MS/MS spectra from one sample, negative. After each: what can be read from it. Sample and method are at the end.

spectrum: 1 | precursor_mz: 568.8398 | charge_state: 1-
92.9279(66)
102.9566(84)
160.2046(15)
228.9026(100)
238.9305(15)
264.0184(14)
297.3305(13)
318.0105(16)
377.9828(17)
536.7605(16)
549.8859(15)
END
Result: Reads as inorganic or metal-containing ion. Estimated probability 0.80. Observed at 13.6 min. Energy setting: 30.

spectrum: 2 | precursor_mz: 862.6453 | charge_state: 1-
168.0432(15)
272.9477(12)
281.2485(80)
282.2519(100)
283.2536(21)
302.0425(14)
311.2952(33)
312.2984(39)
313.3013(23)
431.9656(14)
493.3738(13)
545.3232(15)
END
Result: Tentative composition C47H91NO10P-. What was isolated is the M+2 isotope of that ion. Observed at 13.7 min. Energy setting: 30.

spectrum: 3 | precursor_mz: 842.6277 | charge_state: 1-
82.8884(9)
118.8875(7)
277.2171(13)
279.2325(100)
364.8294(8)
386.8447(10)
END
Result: Likely the lipid PC O-38:3 (C46H88NO7P, [M+HCOO]-). Estimated probability 0.82. Observed at 13.6 min. Energy setting: 30.
Peak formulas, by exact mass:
- 279.2325 C18H31O2-
- 277.2171 C18H29O2-

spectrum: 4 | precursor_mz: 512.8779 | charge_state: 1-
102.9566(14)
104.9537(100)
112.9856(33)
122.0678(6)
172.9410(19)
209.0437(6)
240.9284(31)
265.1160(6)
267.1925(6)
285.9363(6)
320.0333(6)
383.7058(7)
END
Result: Reads as inorganic or metal-containing ion. Estimated probability 0.80. Observed at 13.6 min. Energy setting: 30.

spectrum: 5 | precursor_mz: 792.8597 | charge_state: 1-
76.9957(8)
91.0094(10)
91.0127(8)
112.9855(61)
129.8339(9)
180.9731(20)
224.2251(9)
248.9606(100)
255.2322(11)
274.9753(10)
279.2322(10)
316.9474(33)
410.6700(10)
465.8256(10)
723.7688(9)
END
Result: Likely salt cluster ion: C12H8O20F6Na9-. Estimated probability 0.64. Observed at 13.7 min. Energy setting: 30.

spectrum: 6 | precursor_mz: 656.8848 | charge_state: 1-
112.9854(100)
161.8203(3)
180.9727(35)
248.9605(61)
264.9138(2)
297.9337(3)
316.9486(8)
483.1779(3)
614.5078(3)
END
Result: Reads as inorganic or metal-containing ion. Estimated probability 0.80. Observed at 13.7 min. Energy setting: 30.

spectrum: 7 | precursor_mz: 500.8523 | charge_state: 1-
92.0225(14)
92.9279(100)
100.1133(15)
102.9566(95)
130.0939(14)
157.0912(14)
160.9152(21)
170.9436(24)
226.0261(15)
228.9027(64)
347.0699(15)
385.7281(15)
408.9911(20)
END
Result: Reads as inorganic or metal-containing ion. Estimated probability 0.80. Observed at 13.7 min. Energy setting: 30.

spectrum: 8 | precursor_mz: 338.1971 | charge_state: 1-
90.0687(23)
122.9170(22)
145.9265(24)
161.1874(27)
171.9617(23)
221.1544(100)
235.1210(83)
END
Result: Tentative composition C18H28NO5-. A better scan would help confirm this. Estimated probability 0.73. Observed at 13.7 min. Energy setting: 30.
Peak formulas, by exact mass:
- 235.1210 C13H17NO3-•
- 221.1544 C14H21O2-

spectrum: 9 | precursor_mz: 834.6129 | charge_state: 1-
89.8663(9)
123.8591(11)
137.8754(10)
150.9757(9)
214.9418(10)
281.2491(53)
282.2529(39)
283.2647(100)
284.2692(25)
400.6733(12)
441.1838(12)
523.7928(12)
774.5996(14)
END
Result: Likely the lipid PC 36:1 (C44H86NO8P, [M+HCOO]-). What was isolated is the M+2 isotope of that ion. Estimated probability 0.82. Observed at 13.6 min. Energy setting: 30.

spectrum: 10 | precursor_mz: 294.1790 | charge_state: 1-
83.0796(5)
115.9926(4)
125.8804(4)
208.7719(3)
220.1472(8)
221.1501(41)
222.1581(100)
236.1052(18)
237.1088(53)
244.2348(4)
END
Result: The ion is C17H25O4-. What was isolated is the M+1 isotope of that ion. Observed at 13.7 min. Energy setting: 30.

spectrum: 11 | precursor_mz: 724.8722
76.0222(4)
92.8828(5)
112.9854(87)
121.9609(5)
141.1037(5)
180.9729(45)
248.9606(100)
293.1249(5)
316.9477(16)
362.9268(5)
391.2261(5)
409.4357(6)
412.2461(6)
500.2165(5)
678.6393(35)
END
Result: Likely salt cluster ion: C11H7O18F6Na8-. Estimated probability 0.87. Observed at 13.6 min. Energy setting: 30.

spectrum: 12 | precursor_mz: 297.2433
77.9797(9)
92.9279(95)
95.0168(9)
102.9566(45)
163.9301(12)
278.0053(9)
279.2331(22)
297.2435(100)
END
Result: Reads as inorganic or metal-containing ion. Estimated probability 0.80. Observed at 13.7 min. Energy setting: 30.

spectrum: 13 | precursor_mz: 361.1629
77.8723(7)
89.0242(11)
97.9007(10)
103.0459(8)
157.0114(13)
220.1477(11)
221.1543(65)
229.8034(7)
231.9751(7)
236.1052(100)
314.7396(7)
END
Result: [M-H+HCOONa]- of C17H26O4; best candidate, uncertain: CC(C)(C)C1=CC(O)(CCC(=O)O)C=C(C(C)(C)C)C1=O. Another ion of the same compound would help confirm this. Estimated probability 0.60. Observed at 13.6 min. Energy setting: 30.
Peak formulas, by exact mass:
- 236.1052 C13H16O4-•
- 221.1543 C14H21O2-
- 220.1477 C14H20O2-•
- 157.0114 C4H6NaO5-
- 89.0242 C3H5O3-

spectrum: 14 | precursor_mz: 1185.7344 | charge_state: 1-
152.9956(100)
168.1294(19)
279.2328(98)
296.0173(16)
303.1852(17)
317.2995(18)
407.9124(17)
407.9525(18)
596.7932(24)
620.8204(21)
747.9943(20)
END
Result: Tentative composition C63H111O16P2-. Estimated probability 0.63. Observed at 13.6 min. Energy setting: 30.
Candidates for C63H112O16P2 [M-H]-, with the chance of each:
- CCCCCC=CCC=CCCCCCCCC(=O)OCC(O)COP(=O)(O)OCC(O)COP(=O)(O)OCC(COC(=O)CCCCCCCC=CCC=CCCCCC)OC(=O)CCCCCCCC=CCC=CCCCCC (0.46)
- not listed (0.54)
Peak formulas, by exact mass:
- 407.9124 C7H6O16P2-•
- 303.1852 C12H33O4P2-
- 279.2328 C18H31O2-
- 152.9956 C3H6O5P-

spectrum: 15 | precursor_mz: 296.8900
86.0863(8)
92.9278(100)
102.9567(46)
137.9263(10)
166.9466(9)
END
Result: Reads as inorganic or metal-containing ion. A better scan would help confirm this. Estimated probability 0.78. The spectrum may be mixed. Observed at 13.7 min. Energy setting: 30.

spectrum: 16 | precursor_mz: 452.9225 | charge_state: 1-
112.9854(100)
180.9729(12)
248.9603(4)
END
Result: Likely salt cluster ion: C7H7O14Na6-. Estimated probability 0.96. Observed at 13.7 min. Energy setting: 30.

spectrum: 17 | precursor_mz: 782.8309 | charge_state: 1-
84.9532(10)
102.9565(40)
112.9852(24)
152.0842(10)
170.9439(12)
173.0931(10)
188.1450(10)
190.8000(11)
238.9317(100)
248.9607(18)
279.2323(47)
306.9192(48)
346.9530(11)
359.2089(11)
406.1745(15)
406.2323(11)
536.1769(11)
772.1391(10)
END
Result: Likely salt cluster ion: C11H11O22ClNa11-. Estimated probability 0.84. Observed at 13.7 min. Energy setting: 30.

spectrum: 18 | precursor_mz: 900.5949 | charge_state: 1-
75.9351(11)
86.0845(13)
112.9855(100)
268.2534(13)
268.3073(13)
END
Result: Tentative composition C46H88NNaO12P-. Another ion of the same compound would help confirm this. Estimated probability 0.87. Observed at 13.7 min. Energy setting: 30.
Peak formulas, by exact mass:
- 112.9855 C2H2NaO4-

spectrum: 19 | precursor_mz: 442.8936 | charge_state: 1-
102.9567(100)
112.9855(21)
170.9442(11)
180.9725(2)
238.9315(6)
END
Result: Reads as inorganic or metal-containing ion. Estimated probability 0.80. Observed at 13.7 min. Energy setting: 30.

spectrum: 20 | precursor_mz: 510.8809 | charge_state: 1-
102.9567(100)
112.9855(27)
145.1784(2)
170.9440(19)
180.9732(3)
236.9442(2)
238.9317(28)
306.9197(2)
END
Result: Reads as inorganic or metal-containing ion. Estimated probability 0.80. Observed at 13.7 min. Energy setting: 30.

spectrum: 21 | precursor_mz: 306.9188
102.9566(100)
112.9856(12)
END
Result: Reads as inorganic or metal-containing ion. Estimated probability 0.65. Observed at 13.7 min. Energy setting: 30.

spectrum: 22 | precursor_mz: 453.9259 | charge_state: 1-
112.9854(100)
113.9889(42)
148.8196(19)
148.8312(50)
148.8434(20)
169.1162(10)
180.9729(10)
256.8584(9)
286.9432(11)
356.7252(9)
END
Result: Reads as inorganic or metal-containing ion. Estimated probability 0.80. Observed at 13.7 min. Energy setting: 30.

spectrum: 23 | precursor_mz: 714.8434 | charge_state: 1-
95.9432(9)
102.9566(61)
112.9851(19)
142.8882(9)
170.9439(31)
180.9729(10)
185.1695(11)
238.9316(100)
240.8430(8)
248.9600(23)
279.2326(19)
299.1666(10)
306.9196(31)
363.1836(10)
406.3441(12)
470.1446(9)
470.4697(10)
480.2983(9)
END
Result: Likely salt cluster ion: C10H10O20ClNa10-. Estimated probability 0.77. Observed at 13.7 min. Energy setting: 30.

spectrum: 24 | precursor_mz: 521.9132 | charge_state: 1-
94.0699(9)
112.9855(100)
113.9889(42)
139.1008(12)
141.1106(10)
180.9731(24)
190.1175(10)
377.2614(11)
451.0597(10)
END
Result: Reads as inorganic or metal-containing ion. A better scan would help confirm this. Estimated probability 0.78. Observed at 13.7 min. Energy setting: 30.

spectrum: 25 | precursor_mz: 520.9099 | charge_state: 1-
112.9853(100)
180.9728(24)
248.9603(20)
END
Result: Reads as inorganic or metal-containing ion. Estimated probability 0.80. Observed at 13.6 min. Energy setting: 30.

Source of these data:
Organism: Helicoverpa armigera
Instrument: Thermo Fusion Tribrid Orbitrap
Preparation in this study: Lipids extracted from whole larvae with MTBE/methanol/water (Matyash); reversed-phase UPLC, Orbitrap Fusion Tribrid, ESI positive and negative modes, MS1 120,000 resolution, data-dependent MS/MS.
Study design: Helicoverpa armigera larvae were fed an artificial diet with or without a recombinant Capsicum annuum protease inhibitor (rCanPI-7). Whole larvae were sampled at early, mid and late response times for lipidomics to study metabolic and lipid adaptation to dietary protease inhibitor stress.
Run details: medium: artificial diet; material: whole larvae; method: negative mode; treatment: artificial diet with rCanPI-7 protease inhibitor; time: early response (0.5-6 h)
Study: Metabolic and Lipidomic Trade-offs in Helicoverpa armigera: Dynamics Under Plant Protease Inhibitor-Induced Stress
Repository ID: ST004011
